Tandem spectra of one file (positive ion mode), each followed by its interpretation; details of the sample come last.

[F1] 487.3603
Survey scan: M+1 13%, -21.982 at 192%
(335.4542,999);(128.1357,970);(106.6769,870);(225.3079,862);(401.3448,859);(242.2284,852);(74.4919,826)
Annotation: Ion formula C25H52NaO7+; adduct and structure open. Another ion of the same compound would help confirm this. Much of the strong signal is not assigned to this ion. RT = 25.5 min Collision energy 30.

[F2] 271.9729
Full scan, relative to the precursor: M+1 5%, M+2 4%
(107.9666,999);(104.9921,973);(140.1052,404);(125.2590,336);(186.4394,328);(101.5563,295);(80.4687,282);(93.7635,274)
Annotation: Probably not a sample metabolite as such: salt cluster ion, C4H6NO7Na4+. (p = 0.95). RT = 25.6 min Collision energy 30.

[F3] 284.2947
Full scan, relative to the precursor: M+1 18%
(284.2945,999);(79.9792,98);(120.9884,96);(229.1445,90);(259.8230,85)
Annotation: Ion formula probably C18H38NO+. RT = 25.5 min Collision energy 30.

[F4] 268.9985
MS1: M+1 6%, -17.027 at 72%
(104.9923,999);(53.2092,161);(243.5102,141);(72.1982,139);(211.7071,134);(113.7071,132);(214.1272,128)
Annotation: Probably not a sample metabolite as such: salt cluster ion, C6H9O6Na4+. This scan alone may not settle the call. (p = 0.95). RT = 25.5 min Collision energy 30.

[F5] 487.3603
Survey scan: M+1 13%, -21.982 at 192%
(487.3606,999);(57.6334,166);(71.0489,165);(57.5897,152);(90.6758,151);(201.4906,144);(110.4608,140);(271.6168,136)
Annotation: Ion formula C25H52NaO7+; adduct and structure open. Another ion of the same compound would help confirm this. RT = 25.5 min Collision energy 30.

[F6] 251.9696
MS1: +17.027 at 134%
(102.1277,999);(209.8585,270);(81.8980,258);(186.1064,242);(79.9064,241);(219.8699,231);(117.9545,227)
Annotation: Reads as inorganic or metal-containing ion. (p = 0.65). RT = 25.6 min Collision energy 30.

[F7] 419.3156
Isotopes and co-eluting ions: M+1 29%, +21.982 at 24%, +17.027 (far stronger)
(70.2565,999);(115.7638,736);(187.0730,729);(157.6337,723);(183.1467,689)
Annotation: Ion formula C26H43O4+; adduct and structure open. This scan alone may not settle the call. Much of the strong signal is not assigned to this ion. RT = 25.6 min Collision energy 30.

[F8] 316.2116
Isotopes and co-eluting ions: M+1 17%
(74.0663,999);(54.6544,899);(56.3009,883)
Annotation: Ion formula probably C16H30NO5+. This scan alone may not settle the call. Much of the strong signal is not assigned to this ion. RT = 25.6 min Collision energy 30.

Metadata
Organism or sample type: Caenorhabditis elegans
Instrument: Thermo Orbitrap ID-X Tribrid
Time: day 1 adult
Material: whole worms (day 1 adults)
Genotype: osm-8(dr170) mutant
Medium: NGM plates with OP50, 51 mM NaCl
Method: positive mode lipidomics, C18
This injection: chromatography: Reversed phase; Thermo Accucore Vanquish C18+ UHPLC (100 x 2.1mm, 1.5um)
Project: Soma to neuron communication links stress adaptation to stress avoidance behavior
